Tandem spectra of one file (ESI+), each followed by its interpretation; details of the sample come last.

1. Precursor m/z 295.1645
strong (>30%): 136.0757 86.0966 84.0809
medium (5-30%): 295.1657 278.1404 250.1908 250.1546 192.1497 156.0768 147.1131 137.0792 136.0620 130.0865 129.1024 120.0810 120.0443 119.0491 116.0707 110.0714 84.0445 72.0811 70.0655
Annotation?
Likely H-Tyr-Leu-OH, CC(C)CC(NC(=O)C(N)Cc1ccc(O)cc1)C(=O)O or a close isomer (C15H22N2O4, [M+H]+). Likely class: Carboxylic acids and derivatives. Confidence 0.90. RT 1.7 min.
Chance of each structure for C15H22N2O4 [M+H]+: 0.30 H-Tyr-Ile-OH, CCC(C)C(NC(=O)C(N)Cc1ccc(O)cc1)C(=O)O; 0.14 H-Tyr-Leu-OH, CC(C)CC(NC(=O)C(N)Cc1ccc(O)cc1)C(=O)O; 0.56 other
Peaks: 70.0655: C4H8N+; 72.0811: C4H10N+; 84.0445: C4H6NO+; 84.0809: C5H10N+; 86.0966: C5H12N+; 116.0707: C5H10NO2+; 119.0491: C8H7O+; 120.0443: C7H6NO+; 120.0810: C8H10N+; 129.1024: C6H13N2O+; 130.0865: C6H12NO2+; 136.0757: C8H10NO+; 147.1131: C6H15N2O2+; 192.1497: C13H20O+•; 278.1404: C15H20NO4+; 295.1657: C15H23N2O4+ (precursor)

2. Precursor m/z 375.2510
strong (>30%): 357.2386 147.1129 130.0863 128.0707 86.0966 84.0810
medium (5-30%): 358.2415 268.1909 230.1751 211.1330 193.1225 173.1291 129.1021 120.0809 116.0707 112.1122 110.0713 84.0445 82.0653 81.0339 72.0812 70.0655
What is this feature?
Candidate ion formulas, none certain: C19H31N6O2+ (score 0.11, explains 96%). Small ions: 147.1129 C6H15N2O2+, 120.0809 C8H10N+, 116.0707 C5H10NO2+, 112.1122 C7H14N+, 86.0966 C5H12N+, 84.0810 C5H10N+, 84.0445 C4H6NO+, 82.0653 C5H8N+, 81.0339 C5H5O+, 72.0812 C4H10N+, 70.0655 C4H8N+. Possible markers: 86.0966 (leucine or isoleucine immonium), 84.0810 (lysine or pipecolate immonium), 70.0655 (proline immonium). RT 1.7 min.

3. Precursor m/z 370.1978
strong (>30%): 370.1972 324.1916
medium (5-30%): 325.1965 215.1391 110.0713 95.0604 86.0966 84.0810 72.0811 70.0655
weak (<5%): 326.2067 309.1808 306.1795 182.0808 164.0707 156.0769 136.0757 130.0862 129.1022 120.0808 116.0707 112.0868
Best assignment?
Ion C17H28N3O6+, likely [M+H]+ of C17H27N3O6; structure open. Likely class: Carboxylic acids and derivatives. Confidence 0.84. RT 1.7 min.
Chance of each structure for C17H27N3O6 [M+H]+: 0.09 O=C(O)CCCCCCCCC(O)C(=O)NC(Cc1cnc[nH]1)C(=O)O (in silico); 0.05 O=C(O)CCCCCCCC(O)CC(=O)NC(Cc1cnc[nH]1)C(=O)O (in silico); 0.86 other
Peaks: 70.0655: C4H8N+; 72.0811: C4H10N+; 84.0810: C5H10N+; 86.0966: C5H12N+; 95.0604: C5H7N2+; 110.0713: C5H8N3+; 112.0868: C5H10N3+; 116.0707: C5H10NO2+; 120.0808: C8H10N+; 129.1022: C6H13N2O+; 130.0862: C6H12NO2+; 136.0757: C8H10NO+; 156.0769: C6H10N3O2+; 164.0707: C9H10NO2+; 182.0808: C9H12NO3+; 215.1391: C10H19N2O3+; 306.1795: C16H24N3O3+; 309.1808: C16H25N2O4+; 324.1916: C16H26N3O4+; 326.2067: C16H28N3O4+; 370.1972: C17H28N3O6+ (precursor)

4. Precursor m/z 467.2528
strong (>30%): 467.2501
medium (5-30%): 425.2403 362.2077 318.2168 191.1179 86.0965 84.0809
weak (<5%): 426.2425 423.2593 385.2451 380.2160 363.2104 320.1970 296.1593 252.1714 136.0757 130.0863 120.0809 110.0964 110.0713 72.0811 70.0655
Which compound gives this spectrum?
Tentative composition C22H35N4O7+. Confidence 0.72. RT 1.7 min.
Peaks: 70.0655: C4H8N+; 72.0811: C4H10N+; 84.0809: C5H10N+; 86.0965: C5H12N+; 110.0713: C5H8N3+; 110.0964: C7H12N+; 120.0809: C8H10N+; 130.0863: C6H12NO2+; 136.0757: C8H10NO+; 191.1179: C11H15N2O+; 252.1714: C13H22N3O2+; 296.1593: C14H22N3O4+; 318.2168: C18H28N3O2+; 320.1970: C17H26N3O3+; 362.2077: C19H28N3O4+; 380.2160: C19H30N3O5+; 385.2451: C18H33N4O5+; 423.2593: C21H35N4O5+; 425.2403: C20H33N4O6+; 467.2501: C22H35N4O7+ (precursor)

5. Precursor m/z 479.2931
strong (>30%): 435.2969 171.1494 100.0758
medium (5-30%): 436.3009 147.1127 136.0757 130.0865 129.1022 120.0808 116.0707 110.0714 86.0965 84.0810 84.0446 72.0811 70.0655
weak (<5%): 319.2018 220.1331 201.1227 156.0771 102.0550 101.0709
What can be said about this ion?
Small ions: 147.1127 C6H15N2O2+, 130.0865 C6H12NO2+, 120.0808 C8H10N+, 116.0707 C5H10NO2+, 86.0965 C5H12N+, 84.0810 C5H10N+, 84.0446 C4H6NO+, 72.0811 C4H10N+, 70.0655 C4H8N+. Possible markers: 86.0965 (leucine or isoleucine immonium), 84.0810 (lysine or pipecolate immonium), 70.0655 (proline immonium). RT 1.7 min.

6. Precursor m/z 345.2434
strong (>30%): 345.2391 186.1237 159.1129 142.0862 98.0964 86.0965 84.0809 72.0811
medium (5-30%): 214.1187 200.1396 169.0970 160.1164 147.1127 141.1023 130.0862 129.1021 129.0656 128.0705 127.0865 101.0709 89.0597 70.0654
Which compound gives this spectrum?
Small ions: 129.0656 C5H9N2O2+, 101.0709 C4H9N2O+, 98.0964 C6H12N+, 89.0597 C4H9O2+, 86.0965 C5H12N+, 84.0809 C5H10N+, 72.0811 C4H10N+, 70.0654 C4H8N+. Possible markers: 86.0965 (leucine or isoleucine immonium), 84.0809 (lysine or pipecolate immonium), 70.0654 (proline immonium). RT 1.7 min.

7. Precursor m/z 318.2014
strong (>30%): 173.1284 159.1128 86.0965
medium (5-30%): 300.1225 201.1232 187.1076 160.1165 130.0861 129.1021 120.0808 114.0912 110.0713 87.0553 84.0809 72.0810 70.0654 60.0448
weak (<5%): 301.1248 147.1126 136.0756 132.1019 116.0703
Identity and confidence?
Tentatively Ser-Val-Leu, CC(C)CC(NC(=O)C(NC(=O)C(N)CO)C(C)C)C(=O)O or a related isomer (C14H27N3O5, [M+H]+). Likely class: Carboxylic acids and derivatives. Confidence 0.51. RT 1.8 min.
Chance of each structure for C14H27N3O5 [M+H]+: 0.20 Ser-Val-Ile, CCC(C)C(NC(=O)C(NC(=O)C(N)CO)C(C)C)C(=O)O; 0.15 Ser-Val-Leu, CC(C)CC(NC(=O)C(NC(=O)C(N)CO)C(C)C)C(=O)O; 0.07 Ser-Leu-Val, CC(C)CC(NC(=O)C(N)CO)C(=O)NC(C(=O)O)C(C)C; 0.58 other
Peaks: 60.0448: C2H6NO+; 70.0654: C4H8N+; 72.0810: C4H10N+; 84.0809: C5H10N+; 86.0965: C5H12N+; 87.0553: C3H7N2O+; 110.0713: C5H8N3+; 114.0912: C6H12NO+; 120.0808: C8H10N+; 129.1021: C6H13N2O+; 130.0861: C6H12NO2+; 132.1019: C6H14NO2+; 159.1128: C7H15N2O2+; 173.1284: C8H17N2O2+; 187.1076: C8H15N2O3+; 201.1232: C9H17N2O3+

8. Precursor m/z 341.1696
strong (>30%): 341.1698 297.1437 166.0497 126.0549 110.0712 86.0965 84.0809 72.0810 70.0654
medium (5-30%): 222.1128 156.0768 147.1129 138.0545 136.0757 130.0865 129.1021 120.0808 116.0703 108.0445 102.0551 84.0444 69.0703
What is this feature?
Candidate ion formulas, none certain: C16H25N2O6+ (score 0.83, explains 90%). If right, neutral C16H24N2O6, [M+H]+. If C16H25N2O6+: fragment formulas: 297.1437 C14H21N2O5+, 222.1128 C12H16NO3+, 166.0497 C8H8NO3+, 147.1129 C6H15N2O2+, 138.0545 C7H8NO2+, 136.0757 C8H10NO+, 130.0865 C6H12NO2+, 129.1021 C6H13N2O+, 126.0549 C6H8NO2+, 120.0808 C8H10N+, 116.0703 C5H10NO2+, 108.0445 C6H6NO+, 102.0551 C4H8NO2+, 86.0965 C5H12N+, 84.0809 C5H10N+, 84.0444 C4H6NO+, 72.0810 C4H10N+, 70.0654 C4H8N+, 69.0703 C5H9+. RT 1.8 min.

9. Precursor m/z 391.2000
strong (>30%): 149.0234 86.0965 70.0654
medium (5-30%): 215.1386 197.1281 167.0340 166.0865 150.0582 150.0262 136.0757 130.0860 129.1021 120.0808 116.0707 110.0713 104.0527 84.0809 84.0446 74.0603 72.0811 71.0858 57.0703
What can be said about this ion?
Candidate ion formulas, none certain: C16H31N4O5S+ (score 0.24, explains 100%). Small ions: 120.0808 C8H10N+, 116.0707 C5H10NO2+, 86.0965 C5H12N+, 84.0809 C5H10N+, 84.0446 C4H6NO+, 74.0603 C3H8NO+, 72.0811 C4H10N+, 71.0858 C5H11+, 70.0654 C4H8N+, 57.0703 C4H9+. Possible markers: 120.0808 (phenylalanine immonium), 86.0965 (leucine or isoleucine immonium), 84.0809 (lysine or pipecolate immonium). RT 1.8 min.

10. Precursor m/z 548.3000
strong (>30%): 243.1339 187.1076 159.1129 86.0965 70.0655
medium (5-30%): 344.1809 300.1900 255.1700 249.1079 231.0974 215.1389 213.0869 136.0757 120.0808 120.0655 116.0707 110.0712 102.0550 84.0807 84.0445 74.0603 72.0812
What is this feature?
Small ions: 120.0808 C8H10N+, 120.0655 C4H10NO3+, 116.0707 C5H10NO2+, 102.0550 C4H8NO2+, 86.0965 C5H12N+, 84.0807 C5H10N+, 84.0445 C4H6NO+, 74.0603 C3H8NO+, 72.0812 C4H10N+, 70.0655 C4H8N+. Possible markers: 86.0965 (leucine or isoleucine immonium), 84.0807 (lysine or pipecolate immonium), 70.0655 (proline immonium). RT 1.8 min.

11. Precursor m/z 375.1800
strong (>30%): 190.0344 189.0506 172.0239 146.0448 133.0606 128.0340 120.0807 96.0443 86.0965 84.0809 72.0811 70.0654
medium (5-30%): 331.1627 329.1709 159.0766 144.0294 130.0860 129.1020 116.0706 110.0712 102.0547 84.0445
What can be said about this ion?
Small ions: 128.0340 C5H6NO3+, 120.0807 C8H10N+, 116.0706 C5H10NO2+, 102.0547 C4H8NO2+, 86.0965 C5H12N+, 84.0809 C5H10N+, 84.0445 C4H6NO+, 72.0811 C4H10N+, 70.0654 C4H8N+. Possible markers: 120.0807 (phenylalanine immonium), 86.0965 (leucine or isoleucine immonium), 84.0809 (lysine or pipecolate immonium). RT 1.8 min.

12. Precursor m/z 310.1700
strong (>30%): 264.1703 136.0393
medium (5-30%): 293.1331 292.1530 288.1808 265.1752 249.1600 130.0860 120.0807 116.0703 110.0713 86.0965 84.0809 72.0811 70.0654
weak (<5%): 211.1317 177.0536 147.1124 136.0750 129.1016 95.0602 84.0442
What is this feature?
Small ions: 120.0807 C8H10N+, 86.0965 C5H12N+, 84.0809 C5H10N+, 72.0811 C4H10N+, 70.0654 C4H8N+. Possible markers: 86.0965 (leucine or isoleucine immonium), 84.0809 (lysine or pipecolate immonium), 70.0654 (proline immonium). RT 1.9 min.

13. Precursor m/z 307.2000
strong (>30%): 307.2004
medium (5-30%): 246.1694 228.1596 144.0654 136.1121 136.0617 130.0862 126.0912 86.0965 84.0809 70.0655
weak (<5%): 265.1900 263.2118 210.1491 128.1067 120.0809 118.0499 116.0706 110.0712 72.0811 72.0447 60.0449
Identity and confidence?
Ion C17H27N2O3+, likely [M+H]+ of C17H26N2O3; structure open. Confidence 0.75. RT 1.9 min.
Chance of each structure for C17H26N2O3 [M+H]+: 0.15 CC(=O)NC(CCCCNCCCc1ccccc1)C(=O)O (in silico); 0.85 other
Peaks: 60.0449: C2H6NO+; 70.0655: C4H8N+; 72.0447: C3H6NO+; 72.0811: C4H10N+; 84.0809: C5H10N+; 86.0965: C5H12N+; 116.0706: C5H10NO2+; 118.0499: C4H8NO3+; 120.0809: C8H10N+; 126.0912: C7H12NO+; 128.1067: C7H14NO+; 130.0862: C6H12NO2+; 136.1121: C9H14N+; 144.0654: C6H10NO3+; 210.1491: C12H20NO2+; 228.1596: C12H22NO3+; 263.2118: C16H27N2O+; 265.1900: C15H25N2O2+; 307.2004: C17H27N2O3+ (precursor)

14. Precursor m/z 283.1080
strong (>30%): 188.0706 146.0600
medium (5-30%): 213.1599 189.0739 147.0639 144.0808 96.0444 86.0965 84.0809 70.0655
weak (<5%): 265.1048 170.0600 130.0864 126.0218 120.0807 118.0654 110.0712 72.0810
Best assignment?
Candidate ion formulas, none certain: C16H15N2O3+ (score 0.27, explains 76%). Small ions: 144.0808 C10H10N+, 86.0965 C5H12N+, 84.0809 C5H10N+, 70.0655 C4H8N+. RT 1.9 min.

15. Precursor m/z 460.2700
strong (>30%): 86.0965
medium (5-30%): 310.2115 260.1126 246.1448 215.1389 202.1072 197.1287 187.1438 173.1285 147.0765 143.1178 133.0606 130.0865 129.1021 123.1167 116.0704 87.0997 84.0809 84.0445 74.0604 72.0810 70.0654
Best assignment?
Small ions: 147.0765 C5H11N2O3+, 130.0865 C6H12NO2+, 123.1167 C9H15+, 116.0704 C5H10NO2+, 86.0965 C5H12N+, 84.0809 C5H10N+, 84.0445 C4H6NO+, 74.0604 C3H8NO+, 72.0810 C4H10N+, 70.0654 C4H8N+. Possible markers: 86.0965 (leucine or isoleucine immonium), 84.0809 (lysine or pipecolate immonium), 70.0654 (proline immonium). RT 1.9 min.

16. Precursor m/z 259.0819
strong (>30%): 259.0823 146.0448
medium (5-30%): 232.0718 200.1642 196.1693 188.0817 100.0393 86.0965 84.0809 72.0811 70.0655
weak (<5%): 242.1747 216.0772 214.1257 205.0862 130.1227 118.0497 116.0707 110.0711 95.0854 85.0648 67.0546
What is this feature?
Tentative composition C12H11N4O3+. This scan alone may not settle the call. RT 1.9 min.

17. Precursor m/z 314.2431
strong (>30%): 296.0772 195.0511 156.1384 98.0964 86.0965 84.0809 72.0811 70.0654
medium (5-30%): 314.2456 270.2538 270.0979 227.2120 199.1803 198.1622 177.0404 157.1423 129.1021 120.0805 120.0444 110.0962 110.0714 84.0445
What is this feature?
Tentative composition C16H32N3O3+. Confidence 0.66. RT 1.9 min.
Peaks: 70.0654: C4H8N+; 72.0811: C4H10N+; 84.0445: C4H6NO+; 84.0809: C5H10N+; 86.0965: C5H12N+; 98.0964: C6H12N+; 110.0714: C5H8N3+; 110.0962: C7H12N+; 120.0444: C7H6NO+; 120.0805: C8H10N+; 129.1021: C6H13N2O+; 156.1384: C9H18NO+; 199.1803: C11H23N2O+; 227.2120: C13H27N2O+; 270.2538: C15H32N3O+; 314.2456: C16H32N3O3+ (precursor)

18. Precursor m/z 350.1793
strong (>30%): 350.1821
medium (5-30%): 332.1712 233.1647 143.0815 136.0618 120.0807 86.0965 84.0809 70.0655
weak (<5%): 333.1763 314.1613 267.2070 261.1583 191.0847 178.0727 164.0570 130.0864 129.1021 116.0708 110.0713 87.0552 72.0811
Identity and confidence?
Small ions: 143.0815 C6H11N2O2+, 120.0807 C8H10N+, 116.0708 C5H10NO2+, 87.0552 C3H7N2O+, 86.0965 C5H12N+, 84.0809 C5H10N+, 72.0811 C4H10N+, 70.0655 C4H8N+. Possible markers: 120.0807 (phenylalanine immonium), 86.0965 (leucine or isoleucine immonium), 84.0809 (lysine or pipecolate immonium). RT 1.9 min.

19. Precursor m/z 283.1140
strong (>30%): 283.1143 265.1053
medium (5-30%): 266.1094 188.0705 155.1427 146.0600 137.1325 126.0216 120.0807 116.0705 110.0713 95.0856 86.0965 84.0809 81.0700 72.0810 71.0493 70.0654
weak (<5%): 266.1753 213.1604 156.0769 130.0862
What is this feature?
Small ions: 116.0705 C5H10NO2+, 95.0856 C7H11+, 81.0700 C6H9+, 72.0810 C4H10N+, 70.0654 C4H8N+. Possible markers: 70.0654 (proline immonium). RT 1.9 min.

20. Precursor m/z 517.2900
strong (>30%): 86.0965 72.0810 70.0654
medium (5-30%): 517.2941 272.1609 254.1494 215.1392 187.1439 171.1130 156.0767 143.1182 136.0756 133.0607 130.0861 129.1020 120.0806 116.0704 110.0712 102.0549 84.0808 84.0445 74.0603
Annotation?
Small ions: 143.1182 C7H15N2O+, 120.0806 C8H10N+, 116.0704 C5H10NO2+, 102.0549 C4H8NO2+, 86.0965 C5H12N+, 84.0808 C5H10N+, 84.0445 C4H6NO+, 74.0603 C3H8NO+, 72.0810 C4H10N+, 70.0654 C4H8N+. Possible markers: 86.0965 (leucine or isoleucine immonium), 84.0808 (lysine or pipecolate immonium), 84.0445 (glutamate or glutamine fragment). RT 1.9 min.

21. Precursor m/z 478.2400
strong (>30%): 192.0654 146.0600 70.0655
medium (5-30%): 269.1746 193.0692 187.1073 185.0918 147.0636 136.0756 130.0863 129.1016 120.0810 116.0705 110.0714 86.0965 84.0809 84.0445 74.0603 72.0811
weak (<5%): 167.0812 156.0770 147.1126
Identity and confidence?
Tentative composition C25H36NO8+. Confidence 0.61. RT 1.9 min.
Peaks: 70.0655: C4H8N+; 72.0811: C4H10N+; 74.0603: C3H8NO+; 84.0445: C4H6NO+; 84.0809: C5H10N+; 86.0965: C5H12N+; 116.0705: C5H10NO2+; 120.0810: C8H10N+; 130.0863: C6H12NO2+; 136.0756: C8H10NO+; 146.0600: C9H8NO+; 192.0654: C10H10NO3+; 269.1746: C15H25O4+

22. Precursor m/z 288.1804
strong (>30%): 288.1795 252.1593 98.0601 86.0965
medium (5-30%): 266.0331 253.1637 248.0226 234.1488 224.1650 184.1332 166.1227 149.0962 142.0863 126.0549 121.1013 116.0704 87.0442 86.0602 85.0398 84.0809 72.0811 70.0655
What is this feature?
Ion C14H26NO5+, likely [M+H]+ of C14H25NO5; structure open. Confidence 0.85. RT 2.0 min.
Peaks: 70.0655: C4H8N+; 72.0811: C4H10N+; 84.0809: C5H10N+; 86.0602: C4H8NO+; 86.0965: C5H12N+; 87.0442: C4H7O2+; 98.0601: C5H8NO+; 116.0704: C5H10NO2+; 126.0549: C6H8NO2+; 142.0863: C7H12NO2+; 149.0962: C10H13O+; 166.1227: C10H16NO+; 184.1332: C10H18NO2+; 224.1650: C13H22NO2+; 234.1488: C14H20NO2+; 252.1593: C14H22NO3+; 288.1795: C14H26NO5+ (precursor)

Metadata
Source: Mus musculus
MS platform: Q Exactive
Preparation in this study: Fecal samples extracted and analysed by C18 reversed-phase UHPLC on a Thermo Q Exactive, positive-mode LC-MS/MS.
Run details: time: before sleep disruption; treatment: control (no sleep disruption); method: C18 RP UHPLC, Q Exactive, positive mode; strain: C57BL/6N; medium: regular chow diet; latitude and longitude as deposited: 42.06 N, 87.67 W; material: feces
Data set: ONR MouseStudy
MassIVE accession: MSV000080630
